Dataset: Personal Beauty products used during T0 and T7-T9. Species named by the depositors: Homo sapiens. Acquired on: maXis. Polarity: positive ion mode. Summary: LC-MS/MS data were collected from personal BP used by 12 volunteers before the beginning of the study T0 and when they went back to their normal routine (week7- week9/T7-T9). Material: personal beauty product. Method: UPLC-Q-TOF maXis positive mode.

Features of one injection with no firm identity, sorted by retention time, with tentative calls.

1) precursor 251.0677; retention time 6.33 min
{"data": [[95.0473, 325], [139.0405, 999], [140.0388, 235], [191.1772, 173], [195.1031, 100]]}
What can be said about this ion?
Best ion formula, uncertain: C14H12NaO3+. This ion alone may not settle the call. Much of the strong signal is not assigned to this ion.

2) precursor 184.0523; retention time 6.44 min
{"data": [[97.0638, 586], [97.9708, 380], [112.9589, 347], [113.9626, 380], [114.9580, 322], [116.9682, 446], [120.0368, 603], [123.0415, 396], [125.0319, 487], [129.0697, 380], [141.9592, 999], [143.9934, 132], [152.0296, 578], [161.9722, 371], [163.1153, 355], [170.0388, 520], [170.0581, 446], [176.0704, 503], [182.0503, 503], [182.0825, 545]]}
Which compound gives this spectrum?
Losses from the precursor: CH2O2 + H2O to 120.0368. No confident formula. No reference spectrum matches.

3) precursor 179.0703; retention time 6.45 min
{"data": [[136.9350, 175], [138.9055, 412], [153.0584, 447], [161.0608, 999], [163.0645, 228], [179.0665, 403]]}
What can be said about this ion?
Ion C10H11O3+, likely [M+H]+ of C10H10O3; structure open.

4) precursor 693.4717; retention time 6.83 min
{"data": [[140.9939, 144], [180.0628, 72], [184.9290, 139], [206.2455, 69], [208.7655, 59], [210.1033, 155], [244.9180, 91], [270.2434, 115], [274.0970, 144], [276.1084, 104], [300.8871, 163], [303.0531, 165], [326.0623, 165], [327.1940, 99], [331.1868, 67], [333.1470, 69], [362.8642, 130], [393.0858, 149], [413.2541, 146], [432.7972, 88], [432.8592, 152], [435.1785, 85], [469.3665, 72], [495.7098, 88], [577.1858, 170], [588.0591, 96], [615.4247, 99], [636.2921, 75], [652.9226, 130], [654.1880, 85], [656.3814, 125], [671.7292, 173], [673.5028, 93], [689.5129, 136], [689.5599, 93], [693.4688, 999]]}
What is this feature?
Best ion formula, uncertain: C34H70NaO12+. This ion alone may not settle the call.

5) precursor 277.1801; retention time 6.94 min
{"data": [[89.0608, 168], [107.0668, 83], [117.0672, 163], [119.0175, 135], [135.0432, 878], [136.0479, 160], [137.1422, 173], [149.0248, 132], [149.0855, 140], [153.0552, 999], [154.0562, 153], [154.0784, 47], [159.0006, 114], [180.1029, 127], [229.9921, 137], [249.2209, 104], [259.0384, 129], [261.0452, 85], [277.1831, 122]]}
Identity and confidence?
Best ion formula, uncertain: C17H25O3+. Estimated probability 0.68.
Peak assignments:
135.0432 C8H7O2+ (C9H18O lost)
153.0552 C8H9O3+ (C9H16 lost)

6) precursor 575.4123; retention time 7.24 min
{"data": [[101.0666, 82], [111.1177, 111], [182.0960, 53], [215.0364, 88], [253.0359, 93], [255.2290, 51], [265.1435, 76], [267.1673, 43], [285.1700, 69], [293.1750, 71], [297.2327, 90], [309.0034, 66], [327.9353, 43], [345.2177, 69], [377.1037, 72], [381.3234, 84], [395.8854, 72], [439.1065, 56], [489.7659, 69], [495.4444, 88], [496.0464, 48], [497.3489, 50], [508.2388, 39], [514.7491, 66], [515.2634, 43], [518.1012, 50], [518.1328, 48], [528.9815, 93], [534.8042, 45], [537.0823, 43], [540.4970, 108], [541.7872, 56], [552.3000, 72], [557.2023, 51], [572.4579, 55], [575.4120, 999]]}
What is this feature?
Losses from the precursor: HPO3 to 495.4444. No confident formula. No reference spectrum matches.

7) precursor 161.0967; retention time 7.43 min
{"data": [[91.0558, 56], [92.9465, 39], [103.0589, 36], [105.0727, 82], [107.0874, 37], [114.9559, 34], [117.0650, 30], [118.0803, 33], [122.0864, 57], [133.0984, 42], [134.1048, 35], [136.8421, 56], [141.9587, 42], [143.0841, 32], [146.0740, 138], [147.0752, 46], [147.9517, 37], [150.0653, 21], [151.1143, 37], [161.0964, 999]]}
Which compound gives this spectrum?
Best ion formula, uncertain: C11H13O+. This scan alone may not settle the call.

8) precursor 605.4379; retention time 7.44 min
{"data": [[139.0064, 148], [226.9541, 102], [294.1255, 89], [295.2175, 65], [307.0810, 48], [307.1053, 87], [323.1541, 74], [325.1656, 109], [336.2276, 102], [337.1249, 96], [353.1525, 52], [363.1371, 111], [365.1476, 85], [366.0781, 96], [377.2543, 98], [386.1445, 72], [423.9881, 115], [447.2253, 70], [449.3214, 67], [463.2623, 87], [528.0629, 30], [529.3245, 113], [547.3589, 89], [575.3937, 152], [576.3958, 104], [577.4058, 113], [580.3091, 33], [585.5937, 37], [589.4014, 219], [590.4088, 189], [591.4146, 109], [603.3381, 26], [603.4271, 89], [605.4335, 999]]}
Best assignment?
Losses from the precursor: C2H4 to 577.4058. Tentative formulas, best first: C31H61N2O9+ 0.08. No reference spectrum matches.

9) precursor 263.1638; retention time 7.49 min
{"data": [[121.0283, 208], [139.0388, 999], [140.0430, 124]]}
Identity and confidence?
Tentative formulas, best first: C16H23O3+ 0.76. Under C16H23O3+: fragments: 139.0388 C7H7O3+, 121.0283 C7H5O2+. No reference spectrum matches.

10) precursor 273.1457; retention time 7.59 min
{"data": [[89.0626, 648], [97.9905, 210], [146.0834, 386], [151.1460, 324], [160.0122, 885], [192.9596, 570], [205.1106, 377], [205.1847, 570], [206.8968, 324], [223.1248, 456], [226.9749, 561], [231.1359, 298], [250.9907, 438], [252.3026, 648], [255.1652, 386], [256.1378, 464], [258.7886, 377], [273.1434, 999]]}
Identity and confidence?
Best ion formula, uncertain: C15H22NaO3+. This ion alone may not settle the call. Much of the strong signal is not assigned to this ion.

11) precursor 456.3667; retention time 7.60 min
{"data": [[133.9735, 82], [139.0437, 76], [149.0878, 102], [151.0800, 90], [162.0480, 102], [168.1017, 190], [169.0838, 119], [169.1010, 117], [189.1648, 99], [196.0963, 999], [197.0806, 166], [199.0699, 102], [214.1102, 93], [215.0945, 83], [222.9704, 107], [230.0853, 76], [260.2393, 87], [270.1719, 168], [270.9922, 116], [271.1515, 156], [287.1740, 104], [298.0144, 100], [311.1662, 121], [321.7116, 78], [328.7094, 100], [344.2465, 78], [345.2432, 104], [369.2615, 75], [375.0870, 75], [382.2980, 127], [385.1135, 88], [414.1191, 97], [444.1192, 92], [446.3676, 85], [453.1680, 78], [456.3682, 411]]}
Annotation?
Tentative formulas, best first: C26H50NO5+ 0.35. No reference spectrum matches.

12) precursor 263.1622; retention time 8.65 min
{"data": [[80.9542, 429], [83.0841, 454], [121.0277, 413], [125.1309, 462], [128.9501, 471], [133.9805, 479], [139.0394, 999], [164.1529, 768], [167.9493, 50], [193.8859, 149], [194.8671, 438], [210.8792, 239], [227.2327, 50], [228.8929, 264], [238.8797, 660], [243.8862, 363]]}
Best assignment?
No confident formula. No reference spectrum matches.

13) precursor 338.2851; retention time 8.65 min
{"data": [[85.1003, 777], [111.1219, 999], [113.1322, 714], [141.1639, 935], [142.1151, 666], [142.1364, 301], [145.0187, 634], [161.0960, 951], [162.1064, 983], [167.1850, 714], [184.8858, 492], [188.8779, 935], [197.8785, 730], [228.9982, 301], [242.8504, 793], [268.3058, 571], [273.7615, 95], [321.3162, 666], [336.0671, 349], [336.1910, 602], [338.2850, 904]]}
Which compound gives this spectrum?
No confident formula. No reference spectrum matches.

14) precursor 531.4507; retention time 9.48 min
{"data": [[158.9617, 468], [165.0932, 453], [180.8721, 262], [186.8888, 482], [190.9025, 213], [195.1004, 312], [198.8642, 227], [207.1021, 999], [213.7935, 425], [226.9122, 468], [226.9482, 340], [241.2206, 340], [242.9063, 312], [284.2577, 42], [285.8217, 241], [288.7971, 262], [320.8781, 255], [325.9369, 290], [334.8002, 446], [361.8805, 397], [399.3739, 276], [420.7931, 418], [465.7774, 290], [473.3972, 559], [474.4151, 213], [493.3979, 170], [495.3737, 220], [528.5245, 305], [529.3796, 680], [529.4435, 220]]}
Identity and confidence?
Best ion formula, uncertain: C33H59N2O3+. This ion alone may not settle the call. Much of the strong signal is not assigned to this ion.
